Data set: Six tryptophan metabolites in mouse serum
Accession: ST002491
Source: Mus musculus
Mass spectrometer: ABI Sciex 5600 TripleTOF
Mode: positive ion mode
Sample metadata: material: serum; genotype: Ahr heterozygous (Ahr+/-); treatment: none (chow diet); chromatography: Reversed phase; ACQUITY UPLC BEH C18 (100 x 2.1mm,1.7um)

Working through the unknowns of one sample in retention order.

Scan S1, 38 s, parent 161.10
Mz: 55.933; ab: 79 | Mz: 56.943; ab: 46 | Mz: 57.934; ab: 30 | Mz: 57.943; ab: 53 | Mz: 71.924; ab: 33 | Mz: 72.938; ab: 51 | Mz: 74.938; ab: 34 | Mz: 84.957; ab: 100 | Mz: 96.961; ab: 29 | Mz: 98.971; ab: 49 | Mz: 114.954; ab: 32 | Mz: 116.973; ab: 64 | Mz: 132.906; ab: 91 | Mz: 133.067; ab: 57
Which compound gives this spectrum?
Likely inorganic or metal-containing ion.

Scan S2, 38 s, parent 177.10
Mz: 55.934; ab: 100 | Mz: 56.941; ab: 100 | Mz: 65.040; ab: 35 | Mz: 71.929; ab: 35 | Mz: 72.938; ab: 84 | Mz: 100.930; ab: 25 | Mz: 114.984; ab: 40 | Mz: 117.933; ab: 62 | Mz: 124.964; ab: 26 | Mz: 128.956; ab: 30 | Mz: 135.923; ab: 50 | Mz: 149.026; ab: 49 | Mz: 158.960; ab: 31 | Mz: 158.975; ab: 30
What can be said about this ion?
Likely inorganic or metal-containing ion.

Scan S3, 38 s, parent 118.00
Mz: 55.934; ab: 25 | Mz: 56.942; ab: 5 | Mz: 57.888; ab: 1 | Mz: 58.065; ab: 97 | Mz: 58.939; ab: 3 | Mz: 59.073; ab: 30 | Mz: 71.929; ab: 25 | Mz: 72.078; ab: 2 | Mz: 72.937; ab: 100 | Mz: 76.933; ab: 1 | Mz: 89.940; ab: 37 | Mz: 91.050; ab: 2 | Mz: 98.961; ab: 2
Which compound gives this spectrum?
Likely inorganic or metal-containing ion.

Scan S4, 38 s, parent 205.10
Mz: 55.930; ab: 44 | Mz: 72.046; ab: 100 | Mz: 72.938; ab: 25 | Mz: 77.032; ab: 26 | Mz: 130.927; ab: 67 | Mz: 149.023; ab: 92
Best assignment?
Likely inorganic or metal-containing ion. A better scan would help confirm this.

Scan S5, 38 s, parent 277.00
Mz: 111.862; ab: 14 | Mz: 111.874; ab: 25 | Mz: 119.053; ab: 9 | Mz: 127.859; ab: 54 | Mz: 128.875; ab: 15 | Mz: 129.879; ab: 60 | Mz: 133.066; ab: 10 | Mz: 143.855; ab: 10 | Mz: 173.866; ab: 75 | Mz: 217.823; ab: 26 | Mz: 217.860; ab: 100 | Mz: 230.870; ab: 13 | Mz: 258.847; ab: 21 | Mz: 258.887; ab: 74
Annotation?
Likely inorganic or metal-containing ion.

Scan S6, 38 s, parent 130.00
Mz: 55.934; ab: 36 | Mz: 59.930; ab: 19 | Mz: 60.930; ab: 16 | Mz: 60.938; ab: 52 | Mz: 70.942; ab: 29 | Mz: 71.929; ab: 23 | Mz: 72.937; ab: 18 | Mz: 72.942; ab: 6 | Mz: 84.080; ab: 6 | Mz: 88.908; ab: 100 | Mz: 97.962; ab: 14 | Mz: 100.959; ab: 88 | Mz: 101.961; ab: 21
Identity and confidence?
Likely inorganic or metal-containing ion.

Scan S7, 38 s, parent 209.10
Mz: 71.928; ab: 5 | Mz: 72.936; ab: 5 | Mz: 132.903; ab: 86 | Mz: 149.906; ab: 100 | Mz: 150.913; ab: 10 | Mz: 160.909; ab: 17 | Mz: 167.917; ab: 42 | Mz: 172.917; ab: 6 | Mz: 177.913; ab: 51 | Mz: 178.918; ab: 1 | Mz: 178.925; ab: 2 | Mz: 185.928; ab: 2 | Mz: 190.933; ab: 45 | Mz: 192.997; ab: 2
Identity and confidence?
Likely inorganic or metal-containing ion.

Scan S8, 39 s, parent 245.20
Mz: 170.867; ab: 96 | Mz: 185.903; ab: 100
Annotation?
Likely inorganic or metal-containing ion. A better scan would help confirm this.

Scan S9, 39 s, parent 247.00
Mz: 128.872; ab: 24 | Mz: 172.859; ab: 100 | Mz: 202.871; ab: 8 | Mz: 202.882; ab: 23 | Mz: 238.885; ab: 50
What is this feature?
Likely inorganic or metal-containing ion.

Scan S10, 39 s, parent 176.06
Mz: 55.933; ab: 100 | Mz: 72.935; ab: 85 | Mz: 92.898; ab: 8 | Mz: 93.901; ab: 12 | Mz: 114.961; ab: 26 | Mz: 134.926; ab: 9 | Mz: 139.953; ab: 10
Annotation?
Likely inorganic or metal-containing ion.

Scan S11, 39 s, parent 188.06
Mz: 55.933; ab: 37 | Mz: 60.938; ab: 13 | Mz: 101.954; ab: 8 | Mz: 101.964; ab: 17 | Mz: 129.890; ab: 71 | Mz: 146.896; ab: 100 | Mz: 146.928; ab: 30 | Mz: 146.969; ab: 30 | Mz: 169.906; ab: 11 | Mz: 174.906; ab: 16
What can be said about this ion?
Likely inorganic or metal-containing ion.

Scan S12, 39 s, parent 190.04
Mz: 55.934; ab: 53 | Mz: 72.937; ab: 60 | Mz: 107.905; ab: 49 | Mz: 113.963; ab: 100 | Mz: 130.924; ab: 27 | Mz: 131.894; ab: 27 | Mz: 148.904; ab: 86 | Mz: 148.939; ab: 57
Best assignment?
Likely inorganic or metal-containing ion. A better scan would help confirm this.

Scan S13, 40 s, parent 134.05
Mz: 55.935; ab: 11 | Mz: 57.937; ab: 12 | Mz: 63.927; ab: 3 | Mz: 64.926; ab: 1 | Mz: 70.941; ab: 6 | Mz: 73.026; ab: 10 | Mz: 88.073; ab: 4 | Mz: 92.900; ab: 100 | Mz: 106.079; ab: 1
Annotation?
Likely inorganic or metal-containing ion.

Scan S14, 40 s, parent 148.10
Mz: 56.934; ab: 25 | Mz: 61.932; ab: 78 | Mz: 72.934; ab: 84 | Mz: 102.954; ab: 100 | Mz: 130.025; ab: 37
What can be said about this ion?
Likely inorganic or metal-containing ion. A better scan would help confirm this. The spectrum may be mixed.

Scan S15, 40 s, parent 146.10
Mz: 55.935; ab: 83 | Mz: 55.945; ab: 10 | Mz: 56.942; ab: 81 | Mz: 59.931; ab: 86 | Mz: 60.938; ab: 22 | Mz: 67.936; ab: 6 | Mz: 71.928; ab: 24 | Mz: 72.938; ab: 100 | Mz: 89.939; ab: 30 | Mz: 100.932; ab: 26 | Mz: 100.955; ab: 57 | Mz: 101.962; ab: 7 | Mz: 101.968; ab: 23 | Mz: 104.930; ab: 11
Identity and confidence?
Likely inorganic or metal-containing ion. The spectrum may be mixed.

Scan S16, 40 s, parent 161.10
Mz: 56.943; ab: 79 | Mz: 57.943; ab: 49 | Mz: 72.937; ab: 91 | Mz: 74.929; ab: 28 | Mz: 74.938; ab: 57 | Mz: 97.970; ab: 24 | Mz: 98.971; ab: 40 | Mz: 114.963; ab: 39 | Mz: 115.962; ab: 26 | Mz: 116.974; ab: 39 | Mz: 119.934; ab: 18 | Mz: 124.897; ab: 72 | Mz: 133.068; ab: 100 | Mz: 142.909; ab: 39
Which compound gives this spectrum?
Likely inorganic or metal-containing ion. A better scan would help confirm this.

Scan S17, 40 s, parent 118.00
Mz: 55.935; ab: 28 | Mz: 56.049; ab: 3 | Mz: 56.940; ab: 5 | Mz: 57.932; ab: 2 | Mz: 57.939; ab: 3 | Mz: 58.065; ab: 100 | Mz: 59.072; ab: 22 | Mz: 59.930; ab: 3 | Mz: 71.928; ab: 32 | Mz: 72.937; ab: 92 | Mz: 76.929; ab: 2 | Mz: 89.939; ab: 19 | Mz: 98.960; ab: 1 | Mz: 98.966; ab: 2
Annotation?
Likely inorganic or metal-containing ion.

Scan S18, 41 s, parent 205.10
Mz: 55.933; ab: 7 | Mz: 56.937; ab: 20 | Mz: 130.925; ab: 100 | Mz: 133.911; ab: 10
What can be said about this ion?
Likely inorganic or metal-containing ion. A better scan would help confirm this. The spectrum may be mixed.

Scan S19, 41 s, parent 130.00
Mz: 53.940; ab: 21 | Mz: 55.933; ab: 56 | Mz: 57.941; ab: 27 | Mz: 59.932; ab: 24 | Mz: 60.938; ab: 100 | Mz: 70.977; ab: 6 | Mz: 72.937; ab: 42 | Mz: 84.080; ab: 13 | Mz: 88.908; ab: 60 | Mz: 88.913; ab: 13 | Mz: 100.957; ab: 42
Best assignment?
Likely inorganic or metal-containing ion. The spectrum may be mixed.

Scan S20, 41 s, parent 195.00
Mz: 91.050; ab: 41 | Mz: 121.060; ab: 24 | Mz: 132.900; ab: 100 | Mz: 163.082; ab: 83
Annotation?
Likely inorganic or metal-containing ion. A better scan would help confirm this.

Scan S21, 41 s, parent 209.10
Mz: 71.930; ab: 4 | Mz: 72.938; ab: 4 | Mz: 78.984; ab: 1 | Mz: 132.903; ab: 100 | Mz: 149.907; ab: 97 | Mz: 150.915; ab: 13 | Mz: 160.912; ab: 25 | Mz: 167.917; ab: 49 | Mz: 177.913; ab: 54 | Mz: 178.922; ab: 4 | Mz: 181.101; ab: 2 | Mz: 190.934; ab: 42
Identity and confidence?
Likely inorganic or metal-containing ion.

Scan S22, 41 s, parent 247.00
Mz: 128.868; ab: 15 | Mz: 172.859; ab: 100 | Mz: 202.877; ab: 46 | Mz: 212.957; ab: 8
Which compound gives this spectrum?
Likely inorganic or metal-containing ion. A better scan would help confirm this.

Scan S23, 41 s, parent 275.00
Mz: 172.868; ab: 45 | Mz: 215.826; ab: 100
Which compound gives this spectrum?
Likely inorganic or metal-containing ion. A better scan would help confirm this.

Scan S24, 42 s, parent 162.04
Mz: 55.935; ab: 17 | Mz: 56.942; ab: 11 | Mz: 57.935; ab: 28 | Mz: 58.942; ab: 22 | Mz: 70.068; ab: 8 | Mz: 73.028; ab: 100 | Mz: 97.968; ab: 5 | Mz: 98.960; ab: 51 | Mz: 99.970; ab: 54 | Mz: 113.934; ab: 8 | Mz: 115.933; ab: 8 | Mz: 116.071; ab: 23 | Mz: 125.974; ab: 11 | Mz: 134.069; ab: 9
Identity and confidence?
By mass alone: 73.028 C3H5O2+. No confident formula. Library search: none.

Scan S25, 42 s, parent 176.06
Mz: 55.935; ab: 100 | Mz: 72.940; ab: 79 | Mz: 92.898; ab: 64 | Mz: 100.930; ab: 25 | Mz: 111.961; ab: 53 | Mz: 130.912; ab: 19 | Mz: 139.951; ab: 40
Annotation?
Likely inorganic or metal-containing ion.

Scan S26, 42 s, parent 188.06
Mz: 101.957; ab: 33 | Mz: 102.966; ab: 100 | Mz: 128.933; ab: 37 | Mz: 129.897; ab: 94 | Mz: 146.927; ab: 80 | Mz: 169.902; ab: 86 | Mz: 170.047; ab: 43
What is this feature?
Likely inorganic or metal-containing ion. A better scan would help confirm this.

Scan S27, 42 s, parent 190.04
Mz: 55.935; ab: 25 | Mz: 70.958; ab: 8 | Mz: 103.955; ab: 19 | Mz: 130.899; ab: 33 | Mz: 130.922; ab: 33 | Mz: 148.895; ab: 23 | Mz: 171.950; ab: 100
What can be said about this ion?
Likely inorganic or metal-containing ion. A better scan would help confirm this.

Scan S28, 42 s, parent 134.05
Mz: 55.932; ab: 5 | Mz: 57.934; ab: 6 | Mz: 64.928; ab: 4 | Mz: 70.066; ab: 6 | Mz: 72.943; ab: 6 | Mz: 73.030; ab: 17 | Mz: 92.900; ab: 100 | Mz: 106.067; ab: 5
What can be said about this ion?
Likely inorganic or metal-containing ion. A better scan would help confirm this.

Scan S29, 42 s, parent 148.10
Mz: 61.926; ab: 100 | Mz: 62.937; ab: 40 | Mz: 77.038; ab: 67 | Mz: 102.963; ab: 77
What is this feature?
Likely inorganic or metal-containing ion. A better scan would help confirm this.
